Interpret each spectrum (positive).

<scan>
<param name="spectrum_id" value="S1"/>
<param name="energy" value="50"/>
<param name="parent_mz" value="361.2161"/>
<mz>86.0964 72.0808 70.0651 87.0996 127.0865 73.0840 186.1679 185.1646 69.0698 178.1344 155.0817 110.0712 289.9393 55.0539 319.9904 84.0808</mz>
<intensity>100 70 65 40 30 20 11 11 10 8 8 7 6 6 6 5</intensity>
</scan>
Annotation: Ion C16H30N3O6+, likely [M+H]+ of C16H29N3O6; structure open. What was isolated is the M+1 isotope of that ion. RT = 402 s

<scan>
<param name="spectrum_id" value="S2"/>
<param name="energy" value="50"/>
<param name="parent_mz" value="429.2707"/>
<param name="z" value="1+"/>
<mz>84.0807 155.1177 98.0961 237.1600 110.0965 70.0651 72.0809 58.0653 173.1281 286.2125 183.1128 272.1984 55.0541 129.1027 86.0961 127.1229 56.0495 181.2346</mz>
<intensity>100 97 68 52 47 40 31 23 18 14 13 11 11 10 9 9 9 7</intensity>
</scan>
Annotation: [2M+H]+ of C10H18N2O3; a weak lead is H-Pro-Val-OH, CC(C)C(NC(=O)C1CCCN1)C(=O)O or something close to it. Another ion of the same compound would help confirm this. RT = 403 s.
Peak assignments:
- 55.0541 C4H7+
- 56.0495 C3H6N+
- 58.0653 C3H8N+
- 70.0651 C4H8N+
- 72.0809 C4H10N+
- 84.0807 C5H10N+
- 86.0961 C5H12N+
- 98.0961 C6H12N+
- 110.0965 C7H12N+
- 127.1229 C7H15N2+
- 129.1027 C6H13N2O+
- 155.1177 C8H15N2O+
- 173.1281 C8H17N2O2+
- 183.1128 C9H15N2O2+
- 237.1600 C13H21N2O2+
- 286.2125 C14H28N3O3+

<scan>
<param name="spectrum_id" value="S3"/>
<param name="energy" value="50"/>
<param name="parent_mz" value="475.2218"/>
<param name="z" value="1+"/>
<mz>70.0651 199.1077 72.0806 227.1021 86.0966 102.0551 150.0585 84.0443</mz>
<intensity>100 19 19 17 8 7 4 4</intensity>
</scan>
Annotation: Fragments with one fitting formula: 102.0551 C4H8NO2+, 86.0966 C5H12N+, 72.0806 C4H10N+, 70.0651 C4H8N+. Possible markers: 70.0651 (proline immonium). Candidate ion formulas, none certain: C28H31N2O5+, score 0.48. RT = 403 s

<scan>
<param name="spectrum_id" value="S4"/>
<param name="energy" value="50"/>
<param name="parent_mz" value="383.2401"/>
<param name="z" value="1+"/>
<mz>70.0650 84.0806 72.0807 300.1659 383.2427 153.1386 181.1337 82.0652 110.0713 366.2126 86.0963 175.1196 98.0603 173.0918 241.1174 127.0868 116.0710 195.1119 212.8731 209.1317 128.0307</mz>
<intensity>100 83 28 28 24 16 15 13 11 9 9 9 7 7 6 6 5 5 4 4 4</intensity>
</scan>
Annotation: Ion C17H31N6O4+, likely [M+H]+ of C17H30N6O4; structure open. RT = 403 s.
Peak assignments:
- 70.0650 C4H8N+
- 72.0807 C4H10N+
- 82.0652 C5H8N+
- 84.0806 C5H10N+
- 86.0963 C5H12N+
- 98.0603 C5H8NO+
- 110.0713 C5H8N3+
- 116.0710 C5H10NO2+
- 127.0868 C6H11N2O+
- 153.1386 C9H17N2+
- 173.0918 C7H13N2O3+
- 175.1196 C6H15N4O2+
- 181.1337 C10H17N2O+
- 195.1119 C10H15N2O2+
- 241.1174 C11H17N2O4+
- 300.1659 C12H22N5O4+ (C5H9N lost)
- 366.2126 C17H28N5O4+ (NH3 lost)
- 383.2427 precursor

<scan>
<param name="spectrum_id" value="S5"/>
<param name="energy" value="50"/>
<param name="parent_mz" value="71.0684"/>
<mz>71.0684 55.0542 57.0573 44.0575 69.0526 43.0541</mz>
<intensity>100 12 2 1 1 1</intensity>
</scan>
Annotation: Ion formula C4H8N+; adduct and structure open. What was isolated is the M+1 isotope of that ion. RT = 404 s

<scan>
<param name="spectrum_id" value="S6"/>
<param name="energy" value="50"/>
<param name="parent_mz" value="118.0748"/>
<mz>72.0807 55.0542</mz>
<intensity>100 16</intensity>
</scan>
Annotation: Fragments with one fitting formula: 72.0807 C4H10N+, 55.0542 C4H7+. The spectrum may be mixed. RT = 404 s

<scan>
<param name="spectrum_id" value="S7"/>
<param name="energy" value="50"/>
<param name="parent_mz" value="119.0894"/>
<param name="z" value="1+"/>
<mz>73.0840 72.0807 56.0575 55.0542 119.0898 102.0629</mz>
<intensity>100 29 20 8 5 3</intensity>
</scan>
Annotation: Tentative composition C5H12NO2+. What was isolated is the M+1 isotope of that ion. RT = 405 s

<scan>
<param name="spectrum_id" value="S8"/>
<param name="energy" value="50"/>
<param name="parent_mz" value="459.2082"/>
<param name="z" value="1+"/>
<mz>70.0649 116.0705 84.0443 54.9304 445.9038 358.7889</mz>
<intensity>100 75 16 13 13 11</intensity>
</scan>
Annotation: Tentative composition C19H31N4O9+. RT = 405 s.
Peak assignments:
- 70.0649 C4H8N+
- 84.0443 C4H6NO+
- 116.0705 C5H10NO2+

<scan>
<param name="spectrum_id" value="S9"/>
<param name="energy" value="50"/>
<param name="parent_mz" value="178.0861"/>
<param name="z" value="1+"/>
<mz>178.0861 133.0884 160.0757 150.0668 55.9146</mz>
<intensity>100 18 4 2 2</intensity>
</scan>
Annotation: Ion C10H12NO2+, likely [M+H]+ of C10H11NO2; structure open. RT = 405 s.
Ranked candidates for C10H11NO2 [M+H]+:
- 2-(5-cyclopropyl-3-pyridinyl)acetic acid, O=C(O)Cc1cncc(C2CC2)c1 (0.11)
- none of these (0.89)
Peak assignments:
- 150.0668 C9H10O2+•
- 160.0757 C10H10NO+ (H2O lost)
- 178.0861 precursor

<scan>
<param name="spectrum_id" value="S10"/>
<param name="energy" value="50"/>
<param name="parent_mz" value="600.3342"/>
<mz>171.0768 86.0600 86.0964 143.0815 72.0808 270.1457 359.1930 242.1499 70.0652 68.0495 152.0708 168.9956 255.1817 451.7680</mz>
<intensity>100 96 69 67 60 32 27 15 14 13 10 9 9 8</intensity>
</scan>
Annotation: Ion C26H46N7O9+, likely [M+H]+ of C26H45N7O9; structure open. RT = 405 s.
Peak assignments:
- 68.0495 C4H6N+
- 70.0652 C4H8N+
- 72.0808 C4H10N+
- 86.0600 C4H8NO+
- 86.0964 C5H12N+
- 143.0815 C6H11N2O2+
- 152.0708 C8H10NO2+
- 171.0768 C7H11N2O3+
- 242.1499 C11H20N3O3+
- 255.1817 C12H23N4O2+
- 270.1457 C13H16N7+
- 359.1930 C15H27N4O6+

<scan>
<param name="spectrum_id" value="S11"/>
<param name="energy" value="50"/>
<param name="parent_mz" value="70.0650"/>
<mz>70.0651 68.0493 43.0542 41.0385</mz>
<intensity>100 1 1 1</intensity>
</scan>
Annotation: Ion formula C4H8N+; adduct and structure open. RT = 405 s.
Peak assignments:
- 41.0385 C3H5+ (CH3N lost)
- 43.0542 C3H7+ (HCN lost)
- 70.0651 precursor

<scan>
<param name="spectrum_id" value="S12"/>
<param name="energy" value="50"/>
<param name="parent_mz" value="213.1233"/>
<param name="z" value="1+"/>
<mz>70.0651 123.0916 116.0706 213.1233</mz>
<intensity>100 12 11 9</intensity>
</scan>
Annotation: [M+H]+ of C10H16N2O3; a weak lead is Pro-Pro, O=C(O)C1CCCN1C(=O)C1CCCN1 or something close to it. RT = 406 s.
Ranked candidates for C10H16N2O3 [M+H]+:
- Pro-Pro, O=C(O)C1CCCN1C(=O)C1CCCN1 (0.58)
- none of these (0.42)
Peak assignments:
- 70.0651 C4H8N+
- 116.0706 C5H10NO2+ (C5H7NO lost)
- 123.0916 C7H11N2+ (C3H6O3 lost)
- 213.1233 precursor

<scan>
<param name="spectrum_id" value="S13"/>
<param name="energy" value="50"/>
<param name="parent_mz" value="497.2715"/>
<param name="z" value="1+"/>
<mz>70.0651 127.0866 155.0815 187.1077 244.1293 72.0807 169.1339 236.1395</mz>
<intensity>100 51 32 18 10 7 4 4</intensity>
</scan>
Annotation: [M+H]+ of C22H36N6O7; a weak lead is CC(NC(=O)C1CCCN1C(=O)CNC(=O)C(NC(=O)C1CCCN1C(=O)CN)C(C)C)C(=O)O or something close to it. RT = 406 s.
Ranked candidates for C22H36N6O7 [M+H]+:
- CC(NC(=O)C1CCCN1C(=O)CNC(=O)C(NC(=O)C1CCCN1C(=O)CN)C(C)C)C(=O)O (0.55)
- none of these (0.45)
Peak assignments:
- 70.0651 C4H8N+
- 72.0807 C4H10N+
- 127.0866 C6H11N2O+
- 155.0815 C7H11N2O2+
- 187.1077 C8H15N2O3+
- 244.1293 C10H18N3O4+

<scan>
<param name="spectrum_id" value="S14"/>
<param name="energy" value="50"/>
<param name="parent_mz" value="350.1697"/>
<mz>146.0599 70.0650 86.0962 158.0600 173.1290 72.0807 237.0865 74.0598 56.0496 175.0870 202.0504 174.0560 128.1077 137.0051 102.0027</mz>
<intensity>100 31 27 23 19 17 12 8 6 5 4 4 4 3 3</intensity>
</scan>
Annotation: Tentative composition C17H24N3O5+. RT = 407 s.
Peak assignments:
- 56.0496 C3H6N+
- 70.0650 C4H8N+
- 72.0807 C4H10N+
- 74.0598 C3H8NO+
- 86.0962 C5H12N+
- 146.0599 C9H8NO+
- 158.0600 C10H8NO+
- 173.1290 C8H17N2O2+
- 175.0870 C10H11N2O+
- 202.0504 C11H8NO3+
- 237.0865 C11H13N2O4+

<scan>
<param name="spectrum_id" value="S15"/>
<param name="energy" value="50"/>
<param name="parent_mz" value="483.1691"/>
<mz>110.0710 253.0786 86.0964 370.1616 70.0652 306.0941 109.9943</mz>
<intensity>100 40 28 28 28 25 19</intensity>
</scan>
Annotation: Fragments with one fitting formula: 110.0710 C5H8N3+, 86.0964 C5H12N+, 70.0652 C4H8N+. Possible markers: 110.0710 (histidine immonium), 86.0964 (leucine or isoleucine immonium), 70.0652 (proline immonium). RT = 407 s

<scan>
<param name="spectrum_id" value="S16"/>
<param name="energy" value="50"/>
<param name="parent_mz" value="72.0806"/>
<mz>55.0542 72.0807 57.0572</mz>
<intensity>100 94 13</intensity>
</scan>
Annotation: Ion formula C4H10N+; adduct and structure open. RT = 407 s.
Peak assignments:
- 55.0542 C4H7+ (NH3 lost)
- 72.0807 precursor

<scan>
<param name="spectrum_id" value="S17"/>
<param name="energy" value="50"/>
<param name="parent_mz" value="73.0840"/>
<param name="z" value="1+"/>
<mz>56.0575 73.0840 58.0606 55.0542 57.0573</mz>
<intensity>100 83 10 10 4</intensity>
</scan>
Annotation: Ion formula C4H10N+; adduct and structure open. What was isolated is the M+1 isotope of that ion. RT = 407 s

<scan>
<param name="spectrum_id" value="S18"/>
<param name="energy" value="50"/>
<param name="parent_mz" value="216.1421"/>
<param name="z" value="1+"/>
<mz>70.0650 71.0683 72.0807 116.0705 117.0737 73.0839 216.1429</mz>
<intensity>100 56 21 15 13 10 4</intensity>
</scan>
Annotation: Ion C10H19N2O3+, likely [M+H]+ of C10H18N2O3; structure open. Class: Carboxylic acids and derivatives. What was isolated is the M+1 isotope of that ion. RT = 408 s

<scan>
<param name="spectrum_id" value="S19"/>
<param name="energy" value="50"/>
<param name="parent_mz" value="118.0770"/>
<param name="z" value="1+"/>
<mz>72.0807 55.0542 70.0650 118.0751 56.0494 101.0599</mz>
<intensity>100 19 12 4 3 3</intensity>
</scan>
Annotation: Fragments with one fitting formula: 55.0542 C4H7+. The spectrum may be mixed. RT = 408 s

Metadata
Acquired on: Thermo Orbitrap Exploris 240
Sample: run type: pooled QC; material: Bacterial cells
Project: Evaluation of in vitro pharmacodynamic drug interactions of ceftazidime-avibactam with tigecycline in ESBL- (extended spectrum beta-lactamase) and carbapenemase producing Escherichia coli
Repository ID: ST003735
